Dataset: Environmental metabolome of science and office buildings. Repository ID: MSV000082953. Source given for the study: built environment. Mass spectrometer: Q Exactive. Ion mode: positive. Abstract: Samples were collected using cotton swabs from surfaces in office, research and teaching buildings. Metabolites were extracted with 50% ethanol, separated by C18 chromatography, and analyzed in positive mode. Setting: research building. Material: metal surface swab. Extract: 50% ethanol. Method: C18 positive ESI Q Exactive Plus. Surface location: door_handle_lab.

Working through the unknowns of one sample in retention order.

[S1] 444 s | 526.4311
mass=509.4029;height=18 "C27H57O8+ (NH3 lost)" | mass=509.3260;height=3 | mass=327.2008;height=24 "C14H31O8+ (C13H29N lost)" | mass=315.2890;height=4 | mass=283.1744;height=4 | mass=271.2631;height=3 | mass=255.2317;height=4 "C16H31O2+" | mass=239.1487;height=4 | mass=221.1377;height=4 | mass=177.1119;height=22 | mass=133.0857;height=72 | mass=130.0861;height=6 | mass=117.0908;height=5 "C6H13O2+" | mass=113.1322;height=4 | mass=99.1167;height=4 "C7H15+" | mass=97.1011;height=4 | mass=89.0596;height=100 | mass=87.0439;height=5 "C4H7O2+" | mass=85.1011;height=25 "C6H13+" | mass=83.0854;height=4 | mass=73.0647;height=4 | mass=71.0855;height=36 "C5H11+" | mass=69.0699;height=3 | mass=59.0493;height=5 "C3H7O+" | mass=57.0701;height=35 "C4H9+"
Tentatively CCCCCCCCCCCCCOCCOCCOCCOCCOCCOCCOCCO or a related isomer (C27H56O8, [M+NH4]+). Likely class: Organooxygen compounds. Confidence 0.68.
Possible structures for C27H56O8 [M+NH4]+ (probability): CCCCCCCCCCCCCOCCOCCOCCOCCOCCOCCOCCO (68%) | CC(C)CCCCCCCCCCOCCOCCOCCOCCOCCOCCOCCO (4%) | none of these (28%)

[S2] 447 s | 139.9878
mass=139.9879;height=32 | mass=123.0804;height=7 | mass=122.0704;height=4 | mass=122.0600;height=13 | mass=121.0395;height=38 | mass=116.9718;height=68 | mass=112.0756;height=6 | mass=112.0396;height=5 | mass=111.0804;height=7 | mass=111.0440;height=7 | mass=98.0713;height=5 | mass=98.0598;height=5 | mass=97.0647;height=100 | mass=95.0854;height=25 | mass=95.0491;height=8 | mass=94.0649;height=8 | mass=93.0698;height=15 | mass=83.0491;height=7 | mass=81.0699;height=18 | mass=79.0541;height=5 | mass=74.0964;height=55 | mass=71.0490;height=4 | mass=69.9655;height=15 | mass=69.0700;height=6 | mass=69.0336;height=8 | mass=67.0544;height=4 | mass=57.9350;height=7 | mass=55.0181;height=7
Likely inorganic or metal-containing ion. This scan alone may not settle the call. Confidence 0.78.

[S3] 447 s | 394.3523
mass=378.3294;height=6 | mass=377.3256;height=39 "C21H45O5+ (NH3 lost)" | mass=359.3499;height=6 | mass=358.3465;height=34 | mass=302.2607;height=16 | mass=268.2995;height=8 "C18H38N+ (C3H10O5 lost)" | mass=266.2839;height=19 "C18H36N+ (C3H12O5 lost)" | mass=196.1259;height=5 | mass=195.1226;height=92 "C8H19O5+ (C13H29N lost)" | mass=177.1120;height=12 | mass=151.0963;height=8 "C6H15O4+" | mass=133.0858;height=51 | mass=130.0860;height=6 | mass=111.1169;height=3 | mass=107.0702;height=8 "C4H11O3+" | mass=99.1165;height=4 "C7H15+" | mass=97.1011;height=4 | mass=95.0854;height=5 "C7H11+" | mass=91.0541;height=65 "C7H7+" | mass=89.0596;height=100 | mass=85.1011;height=31 "C6H13+" | mass=85.0648;height=3 | mass=83.0855;height=4 "C6H11+" | mass=81.0698;height=5 "C6H9+" | mass=71.0855;height=44 "C5H11+" | mass=69.0699;height=5 "C5H9+" | mass=58.0654;height=11 | mass=57.0701;height=42 "C4H9+"
Likely formula C21H44O5 ([M+NH4]+, ion C21H48NO5+). Likely class: Organooxygen compounds. Confidence 0.82.
Possible structures for C21H44O5 [M+NH4]+ (probability): 2-[2-[2-(2-tridecoxyethoxy)ethoxy]ethoxy]ethanol, CCCCCCCCCCCCCOCCOCCOCCOCCO (38%) | 2-[2-[2-[2-(11-methyldodecoxy)ethoxy]ethoxy]ethoxy]ethanol, CC(C)CCCCCCCCCCOCCOCCOCCOCCO (4%) | 2-[2-[2-(2-tridecan-5-yloxyethoxy)ethoxy]ethoxy]ethanol, CCCCCCCCC(CCCC)OCCOCCOCCOCCO (3%) | 2-[2-[2-(2-tridecan-6-yloxyethoxy)ethoxy]ethoxy]ethanol, CCCCCCCC(CCCCC)OCCOCCOCCOCCO (3%) | none of these (52%)

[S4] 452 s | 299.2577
mass=299.2568;height=70 "C18H35O3+ precursor" | mass=283.2620;height=11 | mass=282.2787;height=12 | mass=263.2368;height=20 "C18H31O+ (2 H2O lost)" | mass=258.2788;height=26 | mass=245.2265;height=18 "C18H29+ (3 H2O lost)" | mass=239.2374;height=12 "C16H31O+ (C2H4O2 lost)" | mass=137.1326;height=10 "C10H17+ (C8H18O3 lost)" | mass=135.1169;height=10 "C10H15+ (C8H20O3 lost)" | mass=133.1010;height=10 "C10H13+ (C8H22O3 lost)" | mass=123.1166;height=23 "C9H15+ (C9H20O3 lost)" | mass=121.1010;height=10 "C9H13+ (C9H22O3 lost)" | mass=111.1168;height=21 "C8H15+ (C10H20O3 lost)" | mass=109.1011;height=48 "C8H13+ (C10H22O3 lost)" | mass=97.1011;height=46 "C7H13+" | mass=95.0854;height=77 "C7H11+" | mass=85.1011;height=27 "C6H13+" | mass=85.0646;height=10 "C5H9O+" | mass=83.0854;height=52 "C6H11+" | mass=81.0698;height=57 "C6H9+" | mass=72.0444;height=12 | mass=71.0855;height=48 "C5H11+" | mass=69.0699;height=50 "C5H9+" | mass=67.0544;height=25 "C5H7+" | mass=62.0602;height=100 | mass=57.0701;height=57 "C4H9+" | mass=57.0338;height=12 "C3H5O+" | mass=55.0545;height=14 "C4H7+"
Ion formula C18H35O3+; adduct and structure open. Likely class: Fatty Acyls. Confidence 1.00.

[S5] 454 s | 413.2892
mass=395.3687;height=5 | mass=311.2944;height=5 "C20H39O2+ (C3H2O4 lost)" | mass=285.2422;height=6 "C17H33O3+ (C6H8O3 lost)" | mass=282.2786;height=11 | mass=211.2053;height=25 "C14H27O+" | mass=185.0806;height=20 "C9H13O4+" | mass=147.0649;height=44 "C6H11O4+" | mass=137.1323;height=8 "C10H17+" | mass=129.0544;height=92 "C6H9O3+" | mass=123.1166;height=20 "C9H15+" | mass=115.0389;height=9 "C5H7O3+" | mass=111.1167;height=14 "C8H15+" | mass=111.0439;height=96 "C6H7O2+" | mass=109.1011;height=35 "C8H13+" | mass=101.0596;height=100 "C5H9O2+" | mass=97.1011;height=21 "C7H13+" | mass=95.0854;height=66 "C7H11+" | mass=87.0440;height=13 "C4H7O2+" | mass=85.1011;height=35 "C6H13+" | mass=83.0854;height=21 "C6H11+" | mass=83.0490;height=34 "C5H7O+" | mass=81.0698;height=43 "C6H9+" | mass=71.0855;height=55 "C5H11+" | mass=69.0699;height=29 "C5H9+" | mass=67.0543;height=18 "C5H7+" | mass=59.0494;height=5 "C3H7O+" | mass=57.0701;height=64 "C4H9+" | mass=55.0545;height=36 "C4H7+"
Best ion formula, uncertain: C23H41O6+. Confidence 0.70.

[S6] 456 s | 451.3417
mass=435.3676;height=36 | mass=433.3336;height=15 | mass=416.3230;height=13 | mass=415.3205;height=70 "C27H43O3+ (2 H2O lost)" | mass=397.3094;height=26 "C27H41O2+ (3 H2O lost)" | mass=373.3109;height=9 "C25H41O2+ (C2H6O3 lost)" | mass=273.2569;height=9 "C20H33+ (C7H14O5 lost)" | mass=239.1484;height=23 | mass=189.0909;height=10 "C12H13O2+" | mass=177.1121;height=14 | mass=143.0701;height=10 "C7H11O3+" | mass=135.1166;height=8 "C10H15+" | mass=133.1005;height=9 "C10H13+" | mass=133.0858;height=56 | mass=125.0597;height=8 "C7H9O2+" | mass=121.1010;height=9 "C9H13+" | mass=109.1012;height=13 "C8H13+" | mass=107.0853;height=8 "C8H11+" | mass=97.1011;height=10 "C7H13+" | mass=97.0647;height=9 "C6H9O+" | mass=95.0854;height=20 "C7H11+" | mass=89.0596;height=100 | mass=85.1011;height=29 "C6H13+" | mass=83.0854;height=15 "C6H11+" | mass=81.0699;height=19 "C6H9+" | mass=71.0855;height=45 "C5H11+" | mass=69.0699;height=14 "C5H9+" | mass=57.0701;height=42 "C4H9+"
Likely formula C27H46O5 ([M+H]+, ion C27H47O5+). Confidence 0.80.

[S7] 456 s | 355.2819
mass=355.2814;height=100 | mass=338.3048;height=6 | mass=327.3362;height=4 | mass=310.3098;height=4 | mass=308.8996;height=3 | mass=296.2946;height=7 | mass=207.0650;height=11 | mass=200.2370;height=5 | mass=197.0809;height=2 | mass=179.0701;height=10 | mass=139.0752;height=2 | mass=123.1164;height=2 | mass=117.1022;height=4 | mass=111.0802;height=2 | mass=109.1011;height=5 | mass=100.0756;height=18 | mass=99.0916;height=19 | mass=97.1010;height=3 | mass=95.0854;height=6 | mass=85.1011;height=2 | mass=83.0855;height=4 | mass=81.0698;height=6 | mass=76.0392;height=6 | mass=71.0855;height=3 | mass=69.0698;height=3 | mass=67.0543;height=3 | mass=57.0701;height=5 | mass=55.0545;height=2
Best ion formula, uncertain: C19H40NaO4+. This scan alone may not settle the call.

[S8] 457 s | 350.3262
mass=333.3010;height=5 | mass=152.0998;height=4 | mass=151.0963;height=100 "C6H15O4+ (C13H29N lost)" | mass=147.0802;height=12 | mass=133.0857;height=15 | mass=130.0864;height=5 | mass=109.1011;height=5 "C8H13+" | mass=107.0854;height=4 | mass=107.0702;height=5 "C4H11O3+" | mass=95.0854;height=7 "C7H11+" | mass=89.0596;height=73 | mass=85.1011;height=11 "C6H13+" | mass=83.0855;height=4 | mass=81.0699;height=7 "C6H9+" | mass=71.0855;height=17 "C5H11+" | mass=69.0698;height=4 | mass=57.0701;height=17 "C4H9+"
Tentatively 2-[2-(2-tridecoxyethoxy)ethoxy]ethanol, CCCCCCCCCCCCCOCCOCCOCCO or a related isomer (C19H40O4, [M+NH4]+). Likely class: Organooxygen compounds. Confidence 0.56.
Possible structures for C19H40O4 [M+NH4]+ (probability): 2-[2-(2-tridecoxyethoxy)ethoxy]ethanol, CCCCCCCCCCCCCOCCOCCOCCO (56%) | 2-[2-[2-(11-methyldodecoxy)ethoxy]ethoxy]ethanol, CC(C)CCCCCCCCCCOCCOCCOCCO (7%) | none of these (37%)

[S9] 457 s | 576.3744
mass=479.3936;height=17 | mass=427.3045;height=4 "C24H43O6+ (C5H11NO4 lost)" | mass=414.2931;height=12 | mass=413.2892;height=100 "C23H41O6+ (C6H13NO4 lost)" | mass=331.1382;height=8 "C15H23O8+" | mass=285.2423;height=25 "C17H33O3+" | mass=211.2056;height=6 "C14H27O+" | mass=203.0913;height=13 "C9H15O5+" | mass=185.0807;height=90 "C9H13O4+" | mass=177.1119;height=5 "C8H17O4+" | mass=147.0650;height=11 "C6H11O4+" | mass=133.0857;height=17 "C6H13O3+" | mass=129.0545;height=22 "C6H9O3+" | mass=123.1167;height=4 "C9H15+" | mass=111.0440;height=28 "C6H7O2+" | mass=109.1011;height=7 "C8H13+" | mass=101.0597;height=18 "C5H9O2+" | mass=97.1011;height=6 "C7H13+" | mass=95.0854;height=11 "C7H11+" | mass=89.0596;height=32 "C4H9O2+" | mass=85.1011;height=11 "C6H13+" | mass=83.0854;height=6 "C6H11+" | mass=83.0490;height=5 "C5H7O+" | mass=81.0698;height=8 "C6H9+" | mass=71.0855;height=17 "C5H11+" | mass=69.0698;height=5 "C5H9+" | mass=57.0701;height=17 "C4H9+" | mass=55.0545;height=5 "C4H7+"
Best ion formula, uncertain: C29H54NO10+.

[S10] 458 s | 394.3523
mass=378.3289;height=3 | mass=377.3264;height=19 "C21H45O5+ (NH3 lost)" | mass=358.3466;height=4 | mass=303.2636;height=3 | mass=302.2604;height=24 | mass=268.2999;height=10 "C18H38N+ (C3H10O5 lost)" | mass=266.2840;height=5 "C18H36N+ (C3H12O5 lost)" | mass=196.1259;height=5 | mass=195.1226;height=100 "C8H19O5+ (C13H29N lost)" | mass=177.1120;height=11 | mass=151.0963;height=10 "C6H15O4+" | mass=133.0858;height=53 | mass=130.0862;height=5 | mass=109.1010;height=4 "C8H13+" | mass=107.0702;height=10 "C4H11O3+" | mass=97.1012;height=4 | mass=95.0855;height=5 "C7H11+" | mass=92.0575;height=3 | mass=92.0261;height=4 | mass=91.0541;height=79 "C7H7+" | mass=89.0596;height=97 | mass=85.1011;height=18 "C6H13+" | mass=83.0855;height=5 "C6H11+" | mass=81.0698;height=4 | mass=71.0855;height=27 "C5H11+" | mass=69.0699;height=5 "C5H9+" | mass=58.0654;height=20 | mass=57.0701;height=24 "C4H9+"
Best ion formula, uncertain: C21H48NO5+. Likely class: Organooxygen compounds. Confidence 0.83.
Possible structures for C21H44O5 [M+NH4]+ (probability): 2-[2-[2-(2-tridecoxyethoxy)ethoxy]ethoxy]ethanol, CCCCCCCCCCCCCOCCOCCOCCOCCO (38%) | 2-[2-[2-(2-tridecan-6-yloxyethoxy)ethoxy]ethoxy]ethanol, CCCCCCCC(CCCCC)OCCOCCOCCOCCO (4%) | 2-[2-[2-[2-(11-methyldodecoxy)ethoxy]ethoxy]ethoxy]ethanol, CC(C)CCCCCCCCCCOCCOCCOCCOCCO (3%) | none of these (55%)

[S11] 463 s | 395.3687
mass=395.3669;height=100 "C29H47+ precursor" | mass=378.3301;height=16 | mass=377.3268;height=19 | mass=195.1226;height=35 | mass=173.1322;height=15 "C13H17+" | mass=161.1322;height=11 "C12H17+" | mass=159.1167;height=40 "C12H15+" | mass=147.1167;height=27 "C11H15+" | mass=145.1010;height=45 "C11H13+" | mass=133.1011;height=29 "C10H13+" | mass=133.0858;height=31 | mass=123.1167;height=11 "C9H15+" | mass=121.1010;height=10 "C9H13+" | mass=111.1166;height=12 "C8H15+" | mass=109.1011;height=17 "C8H13+" | mass=107.0854;height=13 "C8H11+" | mass=105.0698;height=14 "C8H9+" | mass=97.1011;height=16 "C7H13+" | mass=95.0854;height=26 "C7H11+" | mass=91.0541;height=11 "C7H7+" | mass=89.0596;height=76 | mass=85.1011;height=26 "C6H13+" | mass=83.0854;height=16 "C6H11+" | mass=81.0698;height=44 "C6H9+" | mass=71.0855;height=38 "C5H11+" | mass=69.0699;height=18 "C5H9+" | mass=67.0543;height=11 "C5H7+" | mass=57.0701;height=34 "C4H9+"
Best ion formula, uncertain: C29H47+. Confidence 0.57.

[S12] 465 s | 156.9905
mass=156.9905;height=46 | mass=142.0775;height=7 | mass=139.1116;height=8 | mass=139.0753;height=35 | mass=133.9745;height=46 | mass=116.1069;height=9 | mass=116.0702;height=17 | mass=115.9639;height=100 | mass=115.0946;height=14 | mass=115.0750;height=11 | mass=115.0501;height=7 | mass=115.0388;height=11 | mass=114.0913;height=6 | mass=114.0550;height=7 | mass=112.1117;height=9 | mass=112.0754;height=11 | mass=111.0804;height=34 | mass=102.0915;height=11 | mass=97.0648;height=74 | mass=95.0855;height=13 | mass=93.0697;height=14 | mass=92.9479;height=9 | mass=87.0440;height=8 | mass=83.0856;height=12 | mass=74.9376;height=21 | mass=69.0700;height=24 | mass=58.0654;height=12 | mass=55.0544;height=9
No formula scored well. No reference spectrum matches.

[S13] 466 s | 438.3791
mass=422.3547;height=5 | mass=421.3521;height=29 "C23H49O6+ (NH3 lost)" | mass=403.3192;height=5 | mass=239.1487;height=35 "C10H23O6+ (C13H29N lost)" | mass=177.1120;height=12 | mass=151.0964;height=5 "C6H15O4+" | mass=149.1324;height=4 "C11H17+" | mass=135.1166;height=5 "C10H15+" | mass=133.0859;height=59 | mass=130.0864;height=6 | mass=123.1167;height=5 "C9H15+" | mass=121.1010;height=7 "C9H13+" | mass=111.0439;height=4 "C6H7O2+" | mass=109.1012;height=9 "C8H13+" | mass=107.0855;height=7 "C8H11+" | mass=101.0597;height=4 | mass=97.1011;height=8 "C7H13+" | mass=95.0854;height=15 "C7H11+" | mass=93.0697;height=5 "C7H9+" | mass=89.0596;height=100 | mass=85.1011;height=17 "C6H13+" | mass=83.0855;height=9 "C6H11+" | mass=81.0699;height=16 "C6H9+" | mass=71.0855;height=28 "C5H11+" | mass=69.0699;height=8 "C5H9+" | mass=67.0545;height=5 "C5H7+" | mass=57.0701;height=27 "C4H9+" | mass=55.0545;height=4 "C4H7+"
Likely formula C23H48O6 ([M+NH4]+, ion C23H52NO6+). Likely class: Organooxygen compounds. This scan alone may not settle the call. Confidence 0.91.
Possible structures for C23H48O6 [M+NH4]+ (probability): 2-[2-[2-[2-(2-tridecoxyethoxy)ethoxy]ethoxy]ethoxy]ethanol, CCCCCCCCCCCCCOCCOCCOCCOCCOCCO (30%) | none of these (70%)

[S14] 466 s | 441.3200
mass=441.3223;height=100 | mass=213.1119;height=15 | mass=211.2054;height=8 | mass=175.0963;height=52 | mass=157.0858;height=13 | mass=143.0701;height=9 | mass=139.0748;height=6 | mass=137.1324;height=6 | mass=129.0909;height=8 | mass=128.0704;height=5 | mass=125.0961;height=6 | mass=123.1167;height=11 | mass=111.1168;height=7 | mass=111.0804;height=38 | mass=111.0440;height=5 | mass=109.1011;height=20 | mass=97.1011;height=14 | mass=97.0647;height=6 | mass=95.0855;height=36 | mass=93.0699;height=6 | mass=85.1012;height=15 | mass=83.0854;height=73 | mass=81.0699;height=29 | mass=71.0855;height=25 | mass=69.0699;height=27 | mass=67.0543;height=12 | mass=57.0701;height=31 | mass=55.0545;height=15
Tentative formulas, best first: C25H45O6+ (100% of fragment height). If right, neutral C25H44O6, [M+H]+. If C25H45O6+: main product ions: 213.1119 C11H17O4+, 211.2054 C14H27O+, 175.0963 C8H15O4+, 157.0858 C8H13O3+, 143.0701 C7H11O3+, 139.0748 C8H11O2+, 137.1324 C10H17+, 129.0909 C7H13O2+, 125.0961 C8H13O+, 123.1167 C9H15+, 111.1168 C8H15+, 111.0804 C7H11O+, 111.0440 C6H7O2+, 109.1011 C8H13+, 97.1011 C7H13+, 97.0647 C6H9O+, 95.0855 C7H11+, 93.0699 C7H9+, 85.1012 C6H13+, 83.0854 C6H11+, 81.0699 C6H9+, 71.0855 C5H11+, 69.0699 C5H9+, 67.0543 C5H7+, 57.0701 C4H9+, 55.0545 C4H7+. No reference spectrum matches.

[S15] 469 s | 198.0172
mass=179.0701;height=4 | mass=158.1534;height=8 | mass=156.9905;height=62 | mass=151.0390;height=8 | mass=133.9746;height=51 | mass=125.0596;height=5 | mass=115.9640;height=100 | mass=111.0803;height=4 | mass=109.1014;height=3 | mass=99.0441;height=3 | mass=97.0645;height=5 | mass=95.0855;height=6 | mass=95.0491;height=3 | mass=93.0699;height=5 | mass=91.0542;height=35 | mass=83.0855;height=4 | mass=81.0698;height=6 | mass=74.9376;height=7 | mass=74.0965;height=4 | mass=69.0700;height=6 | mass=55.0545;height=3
No formula scored well. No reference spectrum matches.

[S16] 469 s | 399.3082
mass=399.3096;height=100 "C21H44NaO5+ precursor" | mass=311.2938;height=17 "C20H39O2+ (CH5NaO3 lost)" | mass=287.2002;height=18 | mass=267.2678;height=10 "C18H35O+ (C3H9NaO4 lost)" | mass=253.2526;height=8 "C17H33O+ (C4H11NaO4 lost)" | mass=199.0729;height=8 | mass=186.0760;height=15 | mass=158.0810;height=9 | mass=150.0264;height=10 | mass=149.0232;height=31 | mass=147.0652;height=7 "C6H11O4+" | mass=129.0545;height=10 "C6H9O3+" | mass=123.1166;height=7 "C9H15+" | mass=115.0388;height=10 "C5H7O3+" | mass=111.0440;height=10 "C6H7O2+" | mass=109.1011;height=17 "C8H13+" | mass=101.0597;height=11 "C5H9O2+" | mass=97.1012;height=13 "C7H13+" | mass=95.0855;height=23 "C7H11+" | mass=87.0439;height=9 "C4H7O2+" | mass=85.1012;height=10 "C6H13+" | mass=83.0854;height=15 "C6H11+" | mass=81.0698;height=15 "C6H9+" | mass=71.0855;height=16 "C5H11+" | mass=69.0699;height=13 "C5H9+" | mass=67.0543;height=9 "C5H7+" | mass=57.0701;height=27 "C4H9+" | mass=55.0545;height=9 "C4H7+"
Best ion formula, uncertain: C21H44NaO5+. Confidence 0.56.

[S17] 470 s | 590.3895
mass=441.3207;height=31 "C25H45O6+ (C5H11NO4 lost)" | mass=428.3097;height=15 | mass=427.3049;height=100 "C24H43O6+ (C6H13NO4 lost)" | mass=413.2889;height=20 "C23H41O6+ (C7H15NO4 lost)" | mass=345.1537;height=19 "C16H25O8+" | mass=299.2577;height=20 "C18H35O3+" | mass=285.2424;height=16 "C17H33O3+" | mass=217.1068;height=11 "C10H17O5+" | mass=213.1119;height=15 "C11H17O4+" | mass=203.0912;height=12 "C9H15O5+" | mass=199.0963;height=38 "C10H15O4+" | mass=185.0807;height=81 "C9H13O4+" | mass=175.0967;height=10 "C8H15O4+" | mass=161.0808;height=8 "C7H13O4+" | mass=147.0652;height=9 "C6H11O4+" | mass=143.0701;height=25 "C7H11O3+" | mass=129.0546;height=20 "C6H9O3+" | mass=111.0805;height=9 "C7H11O+" | mass=111.0439;height=28 "C6H7O2+" | mass=109.1012;height=12 "C8H13+" | mass=101.0597;height=19 "C5H9O2+" | mass=95.0854;height=20 "C7H11+" | mass=85.1011;height=8 "C6H13+" | mass=83.0855;height=13 "C6H11+" | mass=81.0698;height=13 "C6H9+" | mass=71.0856;height=15 "C5H11+" | mass=69.0699;height=14 "C5H9+" | mass=57.0701;height=14 "C4H9+"
Best ion formula, uncertain: C30H56NO10+.

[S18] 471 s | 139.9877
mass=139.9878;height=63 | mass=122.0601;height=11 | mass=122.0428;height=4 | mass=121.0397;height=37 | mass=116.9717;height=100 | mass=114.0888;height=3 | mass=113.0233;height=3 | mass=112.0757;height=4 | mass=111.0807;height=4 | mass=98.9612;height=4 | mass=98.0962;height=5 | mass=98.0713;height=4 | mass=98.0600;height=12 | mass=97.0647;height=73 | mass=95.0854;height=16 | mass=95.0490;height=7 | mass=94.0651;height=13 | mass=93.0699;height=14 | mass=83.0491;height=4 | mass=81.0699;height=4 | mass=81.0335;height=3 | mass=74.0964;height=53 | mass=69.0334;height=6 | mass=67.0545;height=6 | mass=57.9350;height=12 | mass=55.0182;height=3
Likely inorganic or metal-containing ion. This scan alone may not settle the call. Confidence 0.78.

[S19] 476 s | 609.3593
mass=609.3574;height=100 "C31H54NaO10+ precursor" | mass=464.3055;height=2 | mass=463.3026;height=16 "C25H44NaO6+ (C6H10O4 lost)" | mass=441.3203;height=2 "C25H45O6+ (C6H9NaO4 lost)" | mass=436.2748;height=2 | mass=435.2708;height=11 "C23H40NaO6+ (C8H14O4 lost)" | mass=381.1513;height=4 "C17H26NaO8+" | mass=213.1117;height=4 "C11H17O4+" | mass=197.0782;height=6 "C8H14NaO4+" | mass=185.0808;height=2 "C9H13O4+" | mass=175.0961;height=3 "C8H15O4+" | mass=173.0805;height=2 "C8H13O4+" | mass=169.0469;height=6 "C6H10NaO4+" | mass=137.1326;height=2 "C10H17+" | mass=111.0801;height=2 "C7H11O+" | mass=111.0441;height=3 "C6H7O2+" | mass=109.1011;height=3 "C8H13+" | mass=107.0854;height=2 "C8H11+" | mass=101.0597;height=2 "C5H9O2+" | mass=97.1013;height=2 "C7H13+" | mass=95.0855;height=4 "C7H11+" | mass=89.0596;height=4 "C4H9O2+" | mass=85.1010;height=2 "C6H13+" | mass=83.0854;height=4 "C6H11+" | mass=81.0698;height=4 "C6H9+" | mass=71.0855;height=3 "C5H11+" | mass=69.0700;height=3 "C5H9+" | mass=57.0702;height=3 "C4H9+"
Best ion formula, uncertain: C31H54NaO10+.
